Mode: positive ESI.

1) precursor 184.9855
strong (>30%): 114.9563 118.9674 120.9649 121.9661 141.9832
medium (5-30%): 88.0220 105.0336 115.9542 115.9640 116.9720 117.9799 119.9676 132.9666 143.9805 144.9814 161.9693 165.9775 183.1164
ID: Reads as inorganic or metal-containing ion. (p = 0.80). Elutes at 3582 s.

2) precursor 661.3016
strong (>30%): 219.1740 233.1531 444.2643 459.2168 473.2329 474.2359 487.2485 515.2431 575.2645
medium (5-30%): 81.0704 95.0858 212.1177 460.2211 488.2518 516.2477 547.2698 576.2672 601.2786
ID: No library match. No confident formula. Losses from the precursor: C6H10O4 to 515.2431. By mass alone: 95.0858 C7H11+, 81.0704 C6H9+. Elutes at 3587 s.

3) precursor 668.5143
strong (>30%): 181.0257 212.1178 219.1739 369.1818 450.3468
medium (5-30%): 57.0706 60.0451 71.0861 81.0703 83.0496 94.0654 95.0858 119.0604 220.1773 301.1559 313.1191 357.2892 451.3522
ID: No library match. No confident formula. By mass alone: 119.0604 C7H7N2+, 95.0858 C7H11+, 94.0654 C6H8N+, 83.0496 C5H7O+, 81.0703 C6H9+, 71.0861 C5H11+. Elutes at 3590 s.

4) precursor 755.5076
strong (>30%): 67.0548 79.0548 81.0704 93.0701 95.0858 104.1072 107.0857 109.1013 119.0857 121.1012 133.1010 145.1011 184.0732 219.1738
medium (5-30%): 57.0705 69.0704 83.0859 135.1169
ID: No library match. No confident formula. By mass alone: 133.1010 C10H13+, 121.1012 C9H13+, 109.1013 C8H13+, 107.0857 C8H11+, 104.1072 C5H14NO+, 95.0858 C7H11+, 93.0701 C7H9+, 81.0704 C6H9+. Commonly read as 104.1072 (choline), though other structures fit. Elutes at 3588 s.

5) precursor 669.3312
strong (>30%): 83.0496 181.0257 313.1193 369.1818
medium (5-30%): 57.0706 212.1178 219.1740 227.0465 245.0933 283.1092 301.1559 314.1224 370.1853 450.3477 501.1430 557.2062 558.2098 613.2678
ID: Assigned ions: 369.1818 C19H30O5P+, 313.1193 C15H22O5P+, 181.0257 C5H10O5P+, 83.0496 C5H7O+. Best ion formula, uncertain: C34H55O9P2+. (p = 0.57). Elutes at 3581 s.

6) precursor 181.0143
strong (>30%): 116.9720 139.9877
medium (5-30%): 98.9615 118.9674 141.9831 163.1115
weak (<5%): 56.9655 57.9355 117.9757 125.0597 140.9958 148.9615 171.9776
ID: Reads as inorganic or metal-containing ion. (p = 0.80). Elutes at 3588 s.

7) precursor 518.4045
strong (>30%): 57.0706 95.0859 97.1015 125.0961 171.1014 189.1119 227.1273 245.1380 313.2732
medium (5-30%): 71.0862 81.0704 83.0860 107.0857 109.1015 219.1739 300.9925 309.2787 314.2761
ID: Best ion formula, uncertain: C28H56NO7+. Elutes at 3584 s.

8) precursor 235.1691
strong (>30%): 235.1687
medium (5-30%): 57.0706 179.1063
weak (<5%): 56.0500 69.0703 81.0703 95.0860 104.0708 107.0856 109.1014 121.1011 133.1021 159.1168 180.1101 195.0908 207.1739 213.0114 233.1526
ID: Fragment formulas: 179.1063 C11H15O2+, 109.1014 C8H13+, 107.0856 C8H11+, 95.0860 C7H11+, 81.0703 C6H9+, 57.0706 C4H9+. Tentatively 3,5-Ditert-butyl-4-hydroxybenzaldehyde, CC(C)(C)c1cc(C=O)cc(C(C)(C)C)c1O or a related isomer (C15H22O2, [M+H]+). (p = 0.54). Elutes at 3582 s.
Chance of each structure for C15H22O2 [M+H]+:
- 0.41 3,5-Ditert-butyl-4-hydroxybenzaldehyde, CC(C)(C)c1cc(C=O)cc(C(C)(C)C)c1O
- 0.06 3,5-Di-tert-butylsalicylaldehyde, CC(C)(C)c1cc(C=O)c(O)c(C(C)(C)C)c1
- 0.53 not listed

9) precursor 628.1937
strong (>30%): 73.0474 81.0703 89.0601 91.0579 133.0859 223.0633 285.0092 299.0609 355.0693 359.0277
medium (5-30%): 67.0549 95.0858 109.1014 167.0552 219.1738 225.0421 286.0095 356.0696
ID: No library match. No confident formula. By mass alone: 133.0859 C6H13O3+, 109.1014 C8H13+, 95.0858 C7H11+, 89.0601 C4H9O2+, 81.0703 C6H9+. Commonly read as 133.0859 (polyethylene glycol unit), 89.0601 (polyethylene glycol unit), though other structures fit. Elutes at 3585 s.

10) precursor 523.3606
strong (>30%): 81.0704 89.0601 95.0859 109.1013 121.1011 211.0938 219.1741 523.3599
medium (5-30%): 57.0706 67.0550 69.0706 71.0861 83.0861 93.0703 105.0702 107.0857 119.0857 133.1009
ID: Assigned ions: 219.1741 C15H23O+, 211.0938 C9H16NaO4+. Best ion formula, uncertain: C28H52NaO7+. Elutes at 3585 s.

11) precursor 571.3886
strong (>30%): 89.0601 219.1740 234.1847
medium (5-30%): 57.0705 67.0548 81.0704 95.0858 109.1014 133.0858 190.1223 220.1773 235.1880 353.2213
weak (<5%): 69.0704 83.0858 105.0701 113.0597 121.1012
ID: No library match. No confident formula. By mass alone: 133.0858 C6H13O3+, 109.1014 C8H13+, 95.0858 C7H11+, 89.0601 C4H9O2+, 81.0704 C6H9+. Commonly read as 133.0858 (polyethylene glycol unit), 89.0601 (polyethylene glycol unit), though other structures fit. Elutes at 3587 s.

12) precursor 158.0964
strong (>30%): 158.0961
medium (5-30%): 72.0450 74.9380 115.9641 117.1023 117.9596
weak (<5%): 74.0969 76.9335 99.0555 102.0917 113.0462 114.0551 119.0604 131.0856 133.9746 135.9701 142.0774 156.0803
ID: Best ion formula, uncertain: C11H12N+. This spectrum alone may not be enough to confirm it. Elutes at 3585 s.

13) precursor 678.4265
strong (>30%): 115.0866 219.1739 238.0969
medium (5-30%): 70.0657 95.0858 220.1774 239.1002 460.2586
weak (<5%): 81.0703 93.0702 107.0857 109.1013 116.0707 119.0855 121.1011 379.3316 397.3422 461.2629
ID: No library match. No confident formula. By mass alone: 115.0866 C5H11N2O+, 95.0858 C7H11+, 70.0657 C4H8N+. Elutes at 3581 s.

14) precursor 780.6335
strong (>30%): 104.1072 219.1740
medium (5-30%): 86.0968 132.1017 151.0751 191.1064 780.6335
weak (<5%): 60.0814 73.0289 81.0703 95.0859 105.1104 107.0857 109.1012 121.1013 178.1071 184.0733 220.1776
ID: Main product ions: 219.1740 C15H23O+, 191.1064 C12H15O2+, 151.0751 C9H11O2+, 132.1017 C6H14NO2+, 104.1072 C5H14NO+, 86.0968 C5H12N+. Best ion formula, uncertain: C46H86NO8+. Elutes at 3590 s.

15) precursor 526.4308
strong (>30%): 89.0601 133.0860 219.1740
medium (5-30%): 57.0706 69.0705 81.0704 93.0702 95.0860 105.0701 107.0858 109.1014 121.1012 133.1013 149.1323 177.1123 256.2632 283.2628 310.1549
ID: Fragment formulas: 219.1740 C15H23O+, 133.1013 C10H13+, 81.0704 C6H9+. Best ion formula, uncertain: C27H60NO8+. (p = 0.69). Elutes at 3584 s.
Chance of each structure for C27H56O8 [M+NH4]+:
- 0.44 CCCCCCCCCCCCCOCCOCCOCCOCCOCCOCCOCCO
- 0.03 CC(C)CCCCCCCCCCOCCOCCOCCOCCOCCOCCOCCO
- 0.53 not listed

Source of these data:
Species: Nelumbo nucifera
Instrument: Q Exactive
Study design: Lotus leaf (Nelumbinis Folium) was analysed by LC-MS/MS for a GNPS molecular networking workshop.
Method: Q Exactive
Material: leaf
Dataset: Workshop molecular network
